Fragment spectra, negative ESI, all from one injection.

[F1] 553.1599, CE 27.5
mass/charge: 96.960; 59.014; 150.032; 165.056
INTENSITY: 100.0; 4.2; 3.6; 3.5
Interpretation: Candidate ion formulas, none certain: C22H33O14S- (95% of fragment height).

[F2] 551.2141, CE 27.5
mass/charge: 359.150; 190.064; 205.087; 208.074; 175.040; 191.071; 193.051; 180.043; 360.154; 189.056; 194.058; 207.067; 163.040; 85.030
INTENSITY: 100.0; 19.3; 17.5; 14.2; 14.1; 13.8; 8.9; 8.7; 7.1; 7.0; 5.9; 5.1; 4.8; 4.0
ann: C20H23O6- (C7H12O6 lost); C11H10O3-•; C12H13O3-; C11H12O4-•; C10H7O3-; C11H11O3-; C10H9O4-; -; -; C11H9O3-; -; C11H11O4-; C9H7O3-; C4H5O2-
Interpretation: Tentatively COc1cc(CC2COC(c3cc(OC)c(OC4OC(CO)C(O)C(O)C4O)c(OC)c3)C2CO)ccc1O or a related isomer (C27H36O12, [M-H]-).

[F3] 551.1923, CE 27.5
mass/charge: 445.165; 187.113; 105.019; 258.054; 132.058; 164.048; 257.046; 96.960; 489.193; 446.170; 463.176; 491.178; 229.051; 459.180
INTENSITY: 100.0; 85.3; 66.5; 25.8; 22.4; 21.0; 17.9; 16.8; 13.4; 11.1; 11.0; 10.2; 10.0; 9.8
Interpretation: Candidate ion formulas, none certain: C22H35N2O12S- (93% of fragment height). Assuming C22H35N2O12S-: fragments: 489.193 C21H33N2O9S-, 463.176 C19H31N2O9S-, 459.180 C20H31N2O8S-, 445.165 C19H29N2O8S-, 187.113 C13H15O-, 105.019 C3H5O4-, 96.960 HO4S-.

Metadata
Organism listed for the study: Rhynchosia volubilis
Acquired on: Q Exactive
Project: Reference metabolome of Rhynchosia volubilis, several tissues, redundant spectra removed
